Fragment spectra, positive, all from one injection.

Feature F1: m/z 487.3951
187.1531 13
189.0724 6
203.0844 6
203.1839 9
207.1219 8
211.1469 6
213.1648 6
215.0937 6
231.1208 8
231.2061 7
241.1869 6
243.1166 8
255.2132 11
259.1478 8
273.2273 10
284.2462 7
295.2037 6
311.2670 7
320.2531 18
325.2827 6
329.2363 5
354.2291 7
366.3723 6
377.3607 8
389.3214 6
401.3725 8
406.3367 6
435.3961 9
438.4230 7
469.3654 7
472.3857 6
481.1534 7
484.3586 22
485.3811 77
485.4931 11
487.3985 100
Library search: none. Formula candidates: C32H55OS+ 0.12. Elutes at 10.6 min.

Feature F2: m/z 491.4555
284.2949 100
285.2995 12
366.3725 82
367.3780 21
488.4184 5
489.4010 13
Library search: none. Formula candidates: C31H59N2O2+ 0.27. Elutes at 10.6 min.

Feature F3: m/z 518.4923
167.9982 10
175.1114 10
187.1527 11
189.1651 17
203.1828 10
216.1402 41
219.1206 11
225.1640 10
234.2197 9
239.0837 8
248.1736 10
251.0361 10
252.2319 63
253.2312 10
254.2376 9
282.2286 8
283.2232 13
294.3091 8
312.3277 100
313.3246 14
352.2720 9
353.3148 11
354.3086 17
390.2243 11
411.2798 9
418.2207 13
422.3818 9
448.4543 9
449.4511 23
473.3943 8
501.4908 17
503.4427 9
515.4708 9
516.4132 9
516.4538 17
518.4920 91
Tentative composition C34H64NO2+. This scan alone may not settle the call. Elutes at 10.7 min.

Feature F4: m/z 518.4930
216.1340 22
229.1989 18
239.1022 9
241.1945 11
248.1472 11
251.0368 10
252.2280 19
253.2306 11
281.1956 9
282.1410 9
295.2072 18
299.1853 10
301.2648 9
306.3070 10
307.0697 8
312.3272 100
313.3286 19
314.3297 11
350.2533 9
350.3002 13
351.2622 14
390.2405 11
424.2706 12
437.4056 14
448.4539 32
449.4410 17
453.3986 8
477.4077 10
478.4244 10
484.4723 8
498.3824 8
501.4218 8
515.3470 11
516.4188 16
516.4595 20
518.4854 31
Tentative composition C34H64NO2+. Much of the strong signal is not assigned to this ion. Elutes at 10.7 min.

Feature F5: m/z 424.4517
167.9784 4
191.1429 4
200.0335 4
201.1607 5
256.2636 100 C16H34NO+
257.2682 15
340.3571 6 C22H46NO+ loss of C6H12
369.3539 3
422.2820 4
422.3781 39
C28H58NO+; most likely C28H57NO as [M+H]+. No structure assigned. Elutes at 10.7 min.
Structure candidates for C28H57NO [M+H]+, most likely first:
  N-dodecylhexadecanamide, CCCCCCCCCCCCCCCC(=O)NCCCCCCCCCCCC (0.20)
  not listed (0.80)

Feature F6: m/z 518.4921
182.1917 16
252.2325 18 C16H30NO+
253.2336 4
312.3260 100 C20H42NO+
313.3291 27
448.4519 65 C30H58NO+ loss of C4H6O
449.4527 26
450.4538 4
518.4963 10 precursor
Tentative composition C34H64NO2+. This scan alone may not settle the call. Elutes at 10.7 min.

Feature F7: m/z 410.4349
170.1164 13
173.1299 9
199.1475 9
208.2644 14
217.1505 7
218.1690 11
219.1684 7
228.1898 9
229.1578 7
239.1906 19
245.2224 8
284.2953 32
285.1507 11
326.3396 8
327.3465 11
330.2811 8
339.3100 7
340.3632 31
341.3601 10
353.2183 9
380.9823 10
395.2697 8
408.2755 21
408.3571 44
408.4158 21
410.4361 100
Composition C27H56NO+; not identified further. This scan alone may not settle the call. Much of the strong signal is not assigned to this ion. Elutes at 10.7 min.

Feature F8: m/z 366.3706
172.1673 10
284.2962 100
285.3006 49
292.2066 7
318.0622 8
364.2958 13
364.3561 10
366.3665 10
Tentative composition C24H48NO+. This scan alone may not settle the call. Elutes at 10.9 min.

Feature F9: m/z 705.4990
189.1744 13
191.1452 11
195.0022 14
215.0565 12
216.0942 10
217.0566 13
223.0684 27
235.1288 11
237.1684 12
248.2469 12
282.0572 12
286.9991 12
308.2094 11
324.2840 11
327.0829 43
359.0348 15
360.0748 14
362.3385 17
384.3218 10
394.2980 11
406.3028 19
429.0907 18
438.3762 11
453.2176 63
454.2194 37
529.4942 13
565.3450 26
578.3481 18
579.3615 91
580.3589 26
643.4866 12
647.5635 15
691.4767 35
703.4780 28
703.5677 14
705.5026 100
Tentative composition C45H70O4P+. This scan alone may not settle the call. Elutes at 11.0 min.

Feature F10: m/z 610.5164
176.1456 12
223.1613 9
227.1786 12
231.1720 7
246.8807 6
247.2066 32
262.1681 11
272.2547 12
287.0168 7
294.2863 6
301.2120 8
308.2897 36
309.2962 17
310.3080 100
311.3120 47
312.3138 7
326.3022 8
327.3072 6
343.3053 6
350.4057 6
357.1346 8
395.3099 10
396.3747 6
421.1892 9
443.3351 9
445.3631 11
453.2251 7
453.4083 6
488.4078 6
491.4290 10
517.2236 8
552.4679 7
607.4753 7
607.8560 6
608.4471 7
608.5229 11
Tentative composition C40H68NO3+. This scan alone may not settle the call. Elutes at 11.1 min.

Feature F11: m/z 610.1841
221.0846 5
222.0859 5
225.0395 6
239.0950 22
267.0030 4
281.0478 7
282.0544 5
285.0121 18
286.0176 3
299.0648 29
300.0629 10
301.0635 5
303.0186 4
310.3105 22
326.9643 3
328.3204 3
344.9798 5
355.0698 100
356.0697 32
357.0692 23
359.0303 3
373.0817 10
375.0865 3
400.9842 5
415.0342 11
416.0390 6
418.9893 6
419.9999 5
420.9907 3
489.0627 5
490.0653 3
Reads as siloxane background ion. Elutes at 11.2 min.

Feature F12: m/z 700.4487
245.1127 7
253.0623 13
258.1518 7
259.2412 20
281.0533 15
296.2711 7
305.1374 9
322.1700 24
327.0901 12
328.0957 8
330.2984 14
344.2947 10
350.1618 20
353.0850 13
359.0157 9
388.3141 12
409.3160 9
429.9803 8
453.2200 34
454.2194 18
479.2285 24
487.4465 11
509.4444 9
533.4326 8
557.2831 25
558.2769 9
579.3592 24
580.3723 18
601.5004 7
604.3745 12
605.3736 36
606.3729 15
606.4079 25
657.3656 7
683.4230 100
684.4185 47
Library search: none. No confident formula. Losses from the precursor: NH3 to 683.4230. Elutes at 11.2 min.

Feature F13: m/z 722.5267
190.1293 8
195.0080 10
205.1231 8
251.1779 8 C12H28O3P+
280.2690 7
308.2968 8
315.1503 7
321.3019 6
325.2927 7
327.0796 7
328.0820 7
329.0827 7
345.1399 7
364.3546 6
390.1835 6
412.4026 10
413.2172 6
453.2153 24
454.2325 25
511.1960 10
563.4052 7
579.3568 100 C36H52O4P+
580.3627 37
597.9390 5
606.3970 7
619.3907 6
674.7534 5
705.4982 91 C45H70O4P+ loss of NH3
706.5030 31
706.5625 12
707.5281 13
713.0276 5
719.4344 7
719.5871 8
720.4085 5
720.5789 6
Tentative composition C45H73NO4P+. This ion alone may not settle the call. Elutes at 11.2 min.

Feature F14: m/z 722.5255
207.0628 7
244.1091 4
309.2992 10
315.1516 9
327.0855 9
389.3200 4 C29H41+
453.2167 33 C27H34O4P+
454.2726 5
491.4200 3
504.4236 5
551.3227 6
567.3632 4
579.3651 33
580.3538 15 C35H51NO4P+
580.5523 4
581.3596 5
599.5439 5
608.4054 4
652.3762 6
704.4978 4
705.5020 100 C45H70O4P+ loss of NH3
706.5070 26
706.9767 4
707.5095 15
716.3002 6
720.4284 3
720.5199 3
Tentative composition C45H73NO4P+. This ion alone may not settle the call. Elutes at 11.3 min.

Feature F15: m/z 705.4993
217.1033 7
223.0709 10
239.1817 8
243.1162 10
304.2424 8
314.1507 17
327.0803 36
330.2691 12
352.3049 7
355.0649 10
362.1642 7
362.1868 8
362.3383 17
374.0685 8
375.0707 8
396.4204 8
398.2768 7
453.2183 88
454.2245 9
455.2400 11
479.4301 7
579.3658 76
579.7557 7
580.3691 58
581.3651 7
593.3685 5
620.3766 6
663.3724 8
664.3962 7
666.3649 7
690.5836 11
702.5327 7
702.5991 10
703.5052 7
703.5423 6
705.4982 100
Tentative composition C45H70O4P+. This scan alone may not settle the call. Elutes at 11.3 min.

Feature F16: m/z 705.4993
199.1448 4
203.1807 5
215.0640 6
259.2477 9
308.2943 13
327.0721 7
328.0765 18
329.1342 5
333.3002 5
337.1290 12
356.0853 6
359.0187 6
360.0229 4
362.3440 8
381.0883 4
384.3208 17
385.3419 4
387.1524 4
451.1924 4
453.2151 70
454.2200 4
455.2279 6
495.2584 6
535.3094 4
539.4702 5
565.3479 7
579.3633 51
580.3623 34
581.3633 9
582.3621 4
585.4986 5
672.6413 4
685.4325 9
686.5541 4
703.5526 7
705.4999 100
Tentative composition C45H70O4P+. This scan alone may not settle the call. Elutes at 11.4 min.

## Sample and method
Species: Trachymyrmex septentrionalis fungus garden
Instrument: maXis
Sample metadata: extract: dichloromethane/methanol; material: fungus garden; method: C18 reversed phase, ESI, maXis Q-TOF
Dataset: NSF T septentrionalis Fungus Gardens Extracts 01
